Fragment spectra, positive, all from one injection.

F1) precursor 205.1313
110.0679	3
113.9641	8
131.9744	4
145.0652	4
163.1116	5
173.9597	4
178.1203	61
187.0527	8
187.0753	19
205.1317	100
Best ion formula, uncertain: C10H18N2NaO+. RT 351 s.
Annotated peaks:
  178.1203: C9H17NNaO+ loss of HCN
  205.1317: C10H18N2NaO+ precursor

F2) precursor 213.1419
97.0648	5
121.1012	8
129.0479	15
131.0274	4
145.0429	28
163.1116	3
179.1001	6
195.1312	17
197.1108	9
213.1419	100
Neutral losses: H2O to 195.1312. Low-mass fragments fit 121.1012 C9H13+. RT 356 s.

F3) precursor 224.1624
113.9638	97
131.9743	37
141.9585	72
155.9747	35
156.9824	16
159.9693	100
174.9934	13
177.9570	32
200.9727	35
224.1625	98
Reads as inorganic or metal-containing ion. RT 358 s.

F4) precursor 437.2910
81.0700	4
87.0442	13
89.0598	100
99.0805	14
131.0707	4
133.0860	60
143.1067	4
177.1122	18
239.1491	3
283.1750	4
Low-mass fragments fit 133.0860 C6H13O3+, 99.0805 C6H11O+, 89.0598 C4H9O2+, 87.0442 C4H7O2+. Possible markers: 133.0860 (polyethylene glycol unit), 89.0598 (polyethylene glycol unit). Formula candidates: C25H41O6+ (score 0.38, explains 83%). RT 359 s.

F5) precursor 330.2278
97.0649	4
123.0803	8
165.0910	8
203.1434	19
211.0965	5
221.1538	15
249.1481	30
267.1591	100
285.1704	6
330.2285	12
Tentatively Arteether, CCOC1OC2OC3(C)CCC4C(C)CCC(C1C)C24OO3 (C17H28O5, [M+NH4]+). RT 360 s.
Structure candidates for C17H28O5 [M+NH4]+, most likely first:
  Arteether, CCOC1OC2OC3(C)CCC4C(C)CCC(C1C)C24OO3: 64%
  ethyl 4,5-dioxo-2,3-dipentyloxolane-2-carboxylate, CCCCCC1C(=O)C(=O)OC1(CCCCC)C(=O)OCC: 5%
  CCOC1CC2C(C)CCC3C(C)COC4OC1(C)OOC432: 4%
  something else: 27%
Annotated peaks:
  165.0910: C10H13O2+ loss of C7H19NO3
  203.1434: C14H19O+ loss of C3H13NO4
  221.1538: C14H21O2+ loss of C3H11NO3
  249.1481: C15H21O3+ loss of C2H11NO2
  267.1591: C15H23O4+ loss of C2H9NO
  285.1704: C15H25O5+ loss of C2H7N
  330.2285: C17H32NO5+ precursor

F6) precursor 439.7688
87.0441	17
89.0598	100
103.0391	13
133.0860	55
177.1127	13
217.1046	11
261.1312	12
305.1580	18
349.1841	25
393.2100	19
Low-mass fragments fit 133.0860 C6H13O3+, 103.0391 C4H7O3+, 89.0598 C4H9O2+, 87.0441 C4H7O2+. Possible markers: 133.0860 (polyethylene glycol unit), 89.0598 (polyethylene glycol unit). RT 364 s.

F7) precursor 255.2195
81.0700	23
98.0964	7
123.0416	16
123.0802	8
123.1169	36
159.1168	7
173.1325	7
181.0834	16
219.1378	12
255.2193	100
Low-mass fragments fit 98.0964 C6H12N+. RT 373 s.

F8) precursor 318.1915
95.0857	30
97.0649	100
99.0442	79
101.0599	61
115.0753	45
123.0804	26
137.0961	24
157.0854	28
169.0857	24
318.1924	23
Likely formula C15H24O6 ([M+NH4]+, ion C15H28NO6+). RT 373 s.
Annotated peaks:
  95.0857: C7H11+
  97.0649: C6H9O+
  99.0442: C5H7O2+
  101.0599: C5H9O2+
  115.0753: C6H11O2+
  137.0961: C9H13O+ loss of C6H15NO5
  157.0854: C8H13O3+ loss of C7H15NO3
  169.0857: C9H13O3+ loss of C6H15NO3
  318.1924: C15H28NO6+ precursor

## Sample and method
MS platform: Q Exactive
Run type: blank
Project: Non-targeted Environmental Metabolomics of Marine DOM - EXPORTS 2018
